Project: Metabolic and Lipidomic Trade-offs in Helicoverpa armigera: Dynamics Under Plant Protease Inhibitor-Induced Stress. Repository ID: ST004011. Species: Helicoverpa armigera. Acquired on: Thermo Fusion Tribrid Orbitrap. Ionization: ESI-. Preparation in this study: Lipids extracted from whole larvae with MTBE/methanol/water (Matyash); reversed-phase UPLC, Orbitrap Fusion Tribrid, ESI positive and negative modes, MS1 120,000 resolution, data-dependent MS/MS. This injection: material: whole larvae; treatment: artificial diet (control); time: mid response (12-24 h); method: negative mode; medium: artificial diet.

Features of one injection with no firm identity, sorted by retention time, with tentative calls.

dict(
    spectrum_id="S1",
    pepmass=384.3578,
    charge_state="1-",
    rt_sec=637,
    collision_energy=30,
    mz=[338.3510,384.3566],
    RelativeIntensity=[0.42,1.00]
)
The ion is C24H47O3-. The selected precursor is its M+1 isotope peak.

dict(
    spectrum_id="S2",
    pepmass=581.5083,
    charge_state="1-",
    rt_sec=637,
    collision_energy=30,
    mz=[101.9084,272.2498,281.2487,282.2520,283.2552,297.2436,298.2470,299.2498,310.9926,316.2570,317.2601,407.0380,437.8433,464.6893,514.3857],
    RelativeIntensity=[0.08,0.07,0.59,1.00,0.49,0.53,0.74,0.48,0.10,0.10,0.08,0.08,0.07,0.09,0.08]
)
Ion formula probably C36H67O5-. The selected precursor is its M+2 isotope peak.

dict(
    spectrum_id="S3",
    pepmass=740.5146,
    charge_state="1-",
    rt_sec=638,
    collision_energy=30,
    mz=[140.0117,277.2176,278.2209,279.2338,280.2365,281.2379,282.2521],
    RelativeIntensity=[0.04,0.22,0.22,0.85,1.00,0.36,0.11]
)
The ion is C41H73NO8P-. The selected precursor is its M+2 isotope peak.

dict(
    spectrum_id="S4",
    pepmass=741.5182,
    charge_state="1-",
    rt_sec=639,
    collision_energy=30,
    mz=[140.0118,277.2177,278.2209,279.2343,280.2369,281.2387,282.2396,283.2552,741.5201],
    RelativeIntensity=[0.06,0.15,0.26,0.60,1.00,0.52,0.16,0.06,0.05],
    ann=["","C18H29O2-","","C18H31O2-","","","","","precursor"]
)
Ion formula probably C38H75N2NaO8P-. This ion alone may not settle the call. (p = 0.84)

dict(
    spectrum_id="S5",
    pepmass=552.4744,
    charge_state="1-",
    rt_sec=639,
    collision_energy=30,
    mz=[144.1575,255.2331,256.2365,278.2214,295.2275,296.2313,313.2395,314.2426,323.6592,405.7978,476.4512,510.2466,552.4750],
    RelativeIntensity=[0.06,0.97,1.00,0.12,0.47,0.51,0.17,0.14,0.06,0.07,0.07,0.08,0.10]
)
Ion formula probably C34H63O5-. The selected precursor is its M+1 isotope peak.

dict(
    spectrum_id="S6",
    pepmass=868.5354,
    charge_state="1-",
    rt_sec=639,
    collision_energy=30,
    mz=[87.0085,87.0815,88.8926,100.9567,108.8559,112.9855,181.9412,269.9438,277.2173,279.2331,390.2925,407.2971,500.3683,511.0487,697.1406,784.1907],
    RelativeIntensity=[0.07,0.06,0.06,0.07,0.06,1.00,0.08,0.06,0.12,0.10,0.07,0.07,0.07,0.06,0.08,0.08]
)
Ion formula probably C46H79NO12P-. This scan alone may not settle the call. Some main peaks are unassigned, so the spectrum may be mixed.

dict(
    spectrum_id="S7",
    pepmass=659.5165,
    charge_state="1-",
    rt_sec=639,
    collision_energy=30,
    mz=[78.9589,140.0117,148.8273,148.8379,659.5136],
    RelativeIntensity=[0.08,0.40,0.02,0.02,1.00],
    ann=["O3P-","C2H7NO4P-","","","precursor"]
)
Likely formula C36H73N2O6P ([M-H]-, ion C36H72N2O6P-). This scan alone may not settle the call. (p = 0.92)

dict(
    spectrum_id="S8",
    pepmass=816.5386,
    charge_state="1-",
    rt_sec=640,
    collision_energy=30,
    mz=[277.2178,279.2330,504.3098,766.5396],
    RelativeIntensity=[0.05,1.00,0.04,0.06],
    ann=["C18H29O2-","C18H31O2-","",""]
)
Ion formula probably C44H80ClNO8P-. (p = 0.66)

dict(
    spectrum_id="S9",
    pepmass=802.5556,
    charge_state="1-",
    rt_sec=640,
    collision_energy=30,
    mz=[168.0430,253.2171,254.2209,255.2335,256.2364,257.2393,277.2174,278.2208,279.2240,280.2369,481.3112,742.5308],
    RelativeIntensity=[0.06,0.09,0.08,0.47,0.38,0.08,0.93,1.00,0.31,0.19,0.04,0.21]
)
Ion formula probably C43H79NO10P-. The selected precursor is its M+2 isotope peak.

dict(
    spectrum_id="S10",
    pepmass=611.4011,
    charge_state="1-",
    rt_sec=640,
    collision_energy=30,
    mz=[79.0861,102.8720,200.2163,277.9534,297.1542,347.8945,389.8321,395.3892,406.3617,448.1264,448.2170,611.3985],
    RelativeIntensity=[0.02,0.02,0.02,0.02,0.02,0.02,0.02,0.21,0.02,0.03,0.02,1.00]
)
Tentative formulas, best first: C34H61O5P2- 0.20.

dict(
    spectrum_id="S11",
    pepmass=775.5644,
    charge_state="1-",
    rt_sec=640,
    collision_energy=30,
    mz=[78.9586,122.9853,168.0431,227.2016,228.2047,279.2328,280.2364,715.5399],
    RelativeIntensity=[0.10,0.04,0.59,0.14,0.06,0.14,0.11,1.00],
    ann=["O3P-","C2H4O4P-","C4H11NO4P-","C14H27O2-","","C18H31O2-","","C39H76N2O7P- (C2H4O2 lost)"]
)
Probably SM 35:2;O3, C40H79N2O7P, as [M+HCOO]-. (p = 0.83)

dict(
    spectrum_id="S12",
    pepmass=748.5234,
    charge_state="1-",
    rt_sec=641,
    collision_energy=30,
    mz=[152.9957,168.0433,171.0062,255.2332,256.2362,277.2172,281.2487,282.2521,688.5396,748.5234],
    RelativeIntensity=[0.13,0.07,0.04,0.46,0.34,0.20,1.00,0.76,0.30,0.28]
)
Ion formula probably C40H76O10P-.

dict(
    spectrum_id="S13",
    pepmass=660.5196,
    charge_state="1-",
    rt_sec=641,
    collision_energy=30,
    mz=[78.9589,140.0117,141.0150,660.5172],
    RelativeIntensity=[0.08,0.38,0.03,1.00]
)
Probably PE-Cer 34:1;O2, C36H73N2O6P, as [M-H]-. The selected precursor is its M+1 isotope peak. (p = 0.83)

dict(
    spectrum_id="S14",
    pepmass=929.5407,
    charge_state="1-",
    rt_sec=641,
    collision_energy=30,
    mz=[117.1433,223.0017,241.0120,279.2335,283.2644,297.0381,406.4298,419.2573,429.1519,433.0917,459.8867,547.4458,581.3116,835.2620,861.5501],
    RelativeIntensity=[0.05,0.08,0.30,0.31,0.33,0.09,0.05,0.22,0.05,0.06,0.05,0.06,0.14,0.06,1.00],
    ann=["","","","C18H31O2-","C18H35O2-","","","","","","","","C27H50O11P-","",""]
)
Probably PI 36:2, C45H83O13P, as [M-H+HCOONa]-. This ion alone may not settle the call. (p = 0.88)

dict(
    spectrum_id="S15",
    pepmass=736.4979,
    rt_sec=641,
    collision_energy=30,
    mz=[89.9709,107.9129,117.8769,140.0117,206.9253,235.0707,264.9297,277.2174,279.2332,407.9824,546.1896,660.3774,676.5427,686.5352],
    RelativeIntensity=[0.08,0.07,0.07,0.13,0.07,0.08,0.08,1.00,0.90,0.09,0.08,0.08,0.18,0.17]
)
Tentative formulas, best first: C41H70NO10- 0.10.
